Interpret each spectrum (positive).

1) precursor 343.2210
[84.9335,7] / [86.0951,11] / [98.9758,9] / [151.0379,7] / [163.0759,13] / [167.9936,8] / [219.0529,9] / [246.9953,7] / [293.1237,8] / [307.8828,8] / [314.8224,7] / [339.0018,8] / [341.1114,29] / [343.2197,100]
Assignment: Small ions: 86.0951 C5H12N+. Commonly read as 86.0951 (leucine or isoleucine immonium), though other structures fit. No formula scored well. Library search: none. Retention time: 4.7 min.

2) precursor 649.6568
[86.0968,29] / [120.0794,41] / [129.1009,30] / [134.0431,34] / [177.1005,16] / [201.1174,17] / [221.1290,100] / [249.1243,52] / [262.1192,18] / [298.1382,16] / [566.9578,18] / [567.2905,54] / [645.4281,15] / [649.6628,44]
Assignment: Small ions: 120.0794 C8H10N+, 86.0968 C5H12N+. Commonly read as 120.0794 (phenylalanine immonium), 86.0968 (leucine or isoleucine immonium), though other structures fit. No formula scored well. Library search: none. Retention time: 5.2 min.

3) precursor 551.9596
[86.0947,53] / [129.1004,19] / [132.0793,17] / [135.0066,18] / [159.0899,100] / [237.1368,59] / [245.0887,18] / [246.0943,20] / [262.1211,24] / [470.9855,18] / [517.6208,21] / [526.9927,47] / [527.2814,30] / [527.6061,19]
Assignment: Small ions: 159.0899 C10H11N2+, 132.0793 C9H10N+. Commonly read as 159.0899 (tryptophan immonium), though other structures fit. No formula scored well. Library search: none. Retention time: 4.8 min.

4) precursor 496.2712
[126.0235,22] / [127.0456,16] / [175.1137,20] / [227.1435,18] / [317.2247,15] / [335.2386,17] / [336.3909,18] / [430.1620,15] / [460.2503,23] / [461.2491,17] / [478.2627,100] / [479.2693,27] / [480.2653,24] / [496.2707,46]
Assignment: Ion formula probably C26H42NO6S+. Retention time: 6.0 min.

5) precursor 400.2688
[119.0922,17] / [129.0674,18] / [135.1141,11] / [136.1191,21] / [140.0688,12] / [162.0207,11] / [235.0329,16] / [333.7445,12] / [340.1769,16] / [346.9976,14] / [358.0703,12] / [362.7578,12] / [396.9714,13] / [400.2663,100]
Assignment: Ion formula probably C21H38NO6+. A better scan would help confirm this. Some main peaks are unassigned, so the spectrum may be mixed. Retention time: 5.6 min.

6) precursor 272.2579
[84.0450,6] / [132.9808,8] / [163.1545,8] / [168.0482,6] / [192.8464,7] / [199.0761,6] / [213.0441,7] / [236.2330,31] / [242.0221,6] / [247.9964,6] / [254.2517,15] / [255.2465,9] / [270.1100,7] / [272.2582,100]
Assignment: Ion formula probably C16H34NO2+. Retention time: 5.6 min.

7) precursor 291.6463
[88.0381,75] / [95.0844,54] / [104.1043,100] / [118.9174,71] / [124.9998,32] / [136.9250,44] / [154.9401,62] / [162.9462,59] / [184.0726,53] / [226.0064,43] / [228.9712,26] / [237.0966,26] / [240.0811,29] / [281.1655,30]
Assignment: Small ions: 88.0381 C3H6NO2+. No formula scored well. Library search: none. Retention time: 8.3 min.

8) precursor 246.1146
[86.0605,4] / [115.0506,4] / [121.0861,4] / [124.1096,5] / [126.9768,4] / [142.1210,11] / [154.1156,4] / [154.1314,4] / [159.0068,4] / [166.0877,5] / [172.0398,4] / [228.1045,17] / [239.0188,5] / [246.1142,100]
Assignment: Ion formula probably C11H20NO3S+. A better scan would help confirm this. Retention time: 5.4 min.

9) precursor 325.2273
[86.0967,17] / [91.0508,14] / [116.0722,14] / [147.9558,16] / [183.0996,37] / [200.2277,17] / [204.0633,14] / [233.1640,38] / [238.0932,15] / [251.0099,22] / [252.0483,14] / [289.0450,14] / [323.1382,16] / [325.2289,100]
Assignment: Small ions: 86.0967 C5H12N+. Commonly read as 86.0967 (leucine or isoleucine immonium), though other structures fit. No formula scored well. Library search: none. Retention time: 5.5 min.

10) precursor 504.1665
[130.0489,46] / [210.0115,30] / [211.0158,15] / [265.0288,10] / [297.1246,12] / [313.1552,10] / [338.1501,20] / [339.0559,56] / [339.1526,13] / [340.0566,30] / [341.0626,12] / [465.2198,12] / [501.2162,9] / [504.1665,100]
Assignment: Small ions: 130.0489 C5H8NO3+. No formula scored well. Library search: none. Retention time: 6.0 min.

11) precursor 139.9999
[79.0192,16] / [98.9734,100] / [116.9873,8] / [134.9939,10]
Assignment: Ion formula probably C2H6NO4S+. A better scan would help confirm this. (p = 0.76). Retention time: 7.0 min.
Annotated peaks: 98.9734 H3O4S+ (loss of C2H3N)

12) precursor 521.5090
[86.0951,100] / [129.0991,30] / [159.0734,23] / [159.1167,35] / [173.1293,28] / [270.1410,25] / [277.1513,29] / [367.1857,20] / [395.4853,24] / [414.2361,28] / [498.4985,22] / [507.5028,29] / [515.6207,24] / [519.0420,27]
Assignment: Small ions: 159.1167 C12H15+, 86.0951 C5H12N+. Commonly read as 86.0951 (leucine or isoleucine immonium), though other structures fit. No formula scored well. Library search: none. Retention time: 5.6 min.

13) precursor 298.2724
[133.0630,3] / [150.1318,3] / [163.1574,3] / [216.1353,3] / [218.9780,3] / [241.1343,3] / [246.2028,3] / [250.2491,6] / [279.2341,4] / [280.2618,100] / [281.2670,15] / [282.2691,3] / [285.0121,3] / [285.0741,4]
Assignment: Likely formula C18H35NO2 ([M+H]+, ion C18H36NO2+). A better scan would help confirm this. (p = 0.76). Retention time: 7.4 min.
Annotated peaks: 280.2618 C18H34NO+ (loss of H2O)

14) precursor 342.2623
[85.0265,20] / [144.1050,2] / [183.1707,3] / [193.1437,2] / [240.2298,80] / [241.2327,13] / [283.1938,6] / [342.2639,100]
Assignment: The ion is C19H36NO4+. A better scan would help confirm this. (p = 0.96). Retention time: 6.7 min.
Annotated peaks: 342.2639 precursor; 240.2298 C15H30NO+

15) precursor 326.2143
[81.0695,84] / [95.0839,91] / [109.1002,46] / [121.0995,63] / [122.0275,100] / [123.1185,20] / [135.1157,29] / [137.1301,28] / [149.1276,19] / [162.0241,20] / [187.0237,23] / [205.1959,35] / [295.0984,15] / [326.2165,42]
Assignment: The ion is C18H32NO2S+. Retention time: 7.2 min.

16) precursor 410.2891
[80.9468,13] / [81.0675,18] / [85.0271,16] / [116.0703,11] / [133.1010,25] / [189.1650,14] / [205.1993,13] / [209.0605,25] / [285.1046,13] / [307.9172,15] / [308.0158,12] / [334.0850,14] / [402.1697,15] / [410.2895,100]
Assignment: Ion formula probably C23H40NO5+. Retention time: 7.0 min.

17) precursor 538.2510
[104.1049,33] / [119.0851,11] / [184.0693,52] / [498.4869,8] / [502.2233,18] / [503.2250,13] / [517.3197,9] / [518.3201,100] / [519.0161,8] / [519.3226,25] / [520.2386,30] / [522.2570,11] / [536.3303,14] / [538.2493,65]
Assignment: Precursor loses H2O to 520.2386. Small ions: 119.0851 C9H11+. No formula scored well. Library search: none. Retention time: 6.6 min.

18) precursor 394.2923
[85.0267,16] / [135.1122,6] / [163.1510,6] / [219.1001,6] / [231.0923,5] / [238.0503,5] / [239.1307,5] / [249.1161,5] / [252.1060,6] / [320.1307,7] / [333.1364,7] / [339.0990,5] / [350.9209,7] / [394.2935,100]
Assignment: Ion formula probably C23H40NO4+. A better scan would help confirm this. Retention time: 7.6 min.

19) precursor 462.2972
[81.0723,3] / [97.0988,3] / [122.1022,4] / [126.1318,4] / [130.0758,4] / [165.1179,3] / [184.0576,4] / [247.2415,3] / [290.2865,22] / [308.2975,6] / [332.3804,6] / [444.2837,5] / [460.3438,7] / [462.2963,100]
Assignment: Ion formula probably C23H45NO6P+. A better scan would help confirm this. Retention time: 8.4 min.

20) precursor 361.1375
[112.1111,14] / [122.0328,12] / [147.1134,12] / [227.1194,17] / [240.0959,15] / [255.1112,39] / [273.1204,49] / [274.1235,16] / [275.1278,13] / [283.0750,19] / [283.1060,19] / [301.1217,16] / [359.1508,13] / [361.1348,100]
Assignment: Ion formula probably C18H21N2O6+. A better scan would help confirm this. Retention time: 4.8 min.

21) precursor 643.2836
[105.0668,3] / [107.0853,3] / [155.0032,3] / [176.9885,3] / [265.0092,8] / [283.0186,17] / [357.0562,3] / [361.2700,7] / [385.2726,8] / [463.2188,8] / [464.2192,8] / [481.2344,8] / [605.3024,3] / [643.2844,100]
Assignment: A weak lead: LPI 20:4, C29H49O12P, [M+Na]+. (p = 0.58). Retention time: 8.3 min.
Annotated peaks: 643.2844 precursor; 481.2344 C25H38O7P+; 463.2188 C23H37NaO6P+; 385.2726 C25H37O3+; 357.0562 C11H18O11P+; 107.0853 C8H11+

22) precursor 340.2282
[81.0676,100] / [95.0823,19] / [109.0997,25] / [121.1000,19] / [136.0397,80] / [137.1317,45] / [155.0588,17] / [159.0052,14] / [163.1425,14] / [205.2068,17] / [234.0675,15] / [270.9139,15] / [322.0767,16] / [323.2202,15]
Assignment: Ion formula probably C19H34NO2S+. Some main peaks are unassigned, so the spectrum may be mixed. Retention time: 7.6 min.

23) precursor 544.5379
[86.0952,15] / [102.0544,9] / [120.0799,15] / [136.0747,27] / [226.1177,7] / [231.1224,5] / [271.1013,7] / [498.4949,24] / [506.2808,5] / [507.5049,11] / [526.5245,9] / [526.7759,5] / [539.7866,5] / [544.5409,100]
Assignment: Precursor loses H2O to 526.5245, C2H6O to 498.4949. Small ions: 120.0799 C8H10N+, 102.0544 C4H8NO2+, 86.0952 C5H12N+. Commonly read as 120.0799 (phenylalanine immonium), 86.0952 (leucine or isoleucine immonium), though other structures fit. No formula scored well. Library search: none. Retention time: 5.2 min.

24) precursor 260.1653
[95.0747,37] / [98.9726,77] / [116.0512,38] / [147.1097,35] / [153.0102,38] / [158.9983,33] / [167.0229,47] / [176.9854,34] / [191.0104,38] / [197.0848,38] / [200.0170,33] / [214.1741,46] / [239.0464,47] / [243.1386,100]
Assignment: Precursor loses NH3 to 243.1386. No formula scored well. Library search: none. Retention time: 6.6 min.

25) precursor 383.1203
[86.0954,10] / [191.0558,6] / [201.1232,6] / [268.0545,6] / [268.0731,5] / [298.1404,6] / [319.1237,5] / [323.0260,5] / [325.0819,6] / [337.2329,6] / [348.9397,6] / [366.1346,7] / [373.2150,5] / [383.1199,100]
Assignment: Ion formula probably C18H20N2NaO6+. This ion alone may not settle the call. Retention time: 4.8 min.

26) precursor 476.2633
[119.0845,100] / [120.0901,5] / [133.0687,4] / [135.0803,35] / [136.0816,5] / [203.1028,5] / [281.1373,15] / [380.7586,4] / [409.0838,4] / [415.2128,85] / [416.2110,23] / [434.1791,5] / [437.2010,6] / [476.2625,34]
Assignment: Small ions: 135.0803 C9H11O+, 119.0845 C9H11+. No formula scored well. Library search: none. Retention time: 7.5 min.

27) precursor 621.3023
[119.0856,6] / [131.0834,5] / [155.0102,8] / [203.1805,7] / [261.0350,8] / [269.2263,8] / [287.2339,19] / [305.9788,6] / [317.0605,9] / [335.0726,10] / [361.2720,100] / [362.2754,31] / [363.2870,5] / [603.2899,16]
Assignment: Likely the lipid LPI 20:4 (C29H49O12P, [M+H]+). (p = 0.84). Retention time: 8.3 min.
Annotated peaks: 603.2899 C29H48O11P+ (loss of H2O); 363.2870 C23H39O3+; 361.2720 C23H37O3+; 317.0605 C9H18O10P+; 287.2339 C20H31O+; 269.2263 C20H29+; 261.0350 C6H14O9P+; 155.0102 C3H8O5P+; 119.0856 C9H11+

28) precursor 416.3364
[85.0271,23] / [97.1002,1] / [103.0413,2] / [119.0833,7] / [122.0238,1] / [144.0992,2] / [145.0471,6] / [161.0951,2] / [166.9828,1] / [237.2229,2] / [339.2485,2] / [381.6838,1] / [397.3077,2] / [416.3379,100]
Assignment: Small ions: 97.1002 C7H13+, 85.0271 C4H5O2+. No formula scored well. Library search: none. Retention time: 7.9 min.

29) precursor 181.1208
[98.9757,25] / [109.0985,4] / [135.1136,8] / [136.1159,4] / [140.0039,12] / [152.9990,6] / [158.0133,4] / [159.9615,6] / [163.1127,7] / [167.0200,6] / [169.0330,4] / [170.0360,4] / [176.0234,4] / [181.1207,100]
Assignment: The ion is C11H17O2+. A better scan would help confirm this. Retention time: 6.1 min.

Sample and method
Organism: Mus musculus
Mass spectrometer: maXis
Study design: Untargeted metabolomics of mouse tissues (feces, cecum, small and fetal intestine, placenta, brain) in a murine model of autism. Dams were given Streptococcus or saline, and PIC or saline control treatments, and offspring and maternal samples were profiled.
Title: CalTech murine model autism study
Keywords: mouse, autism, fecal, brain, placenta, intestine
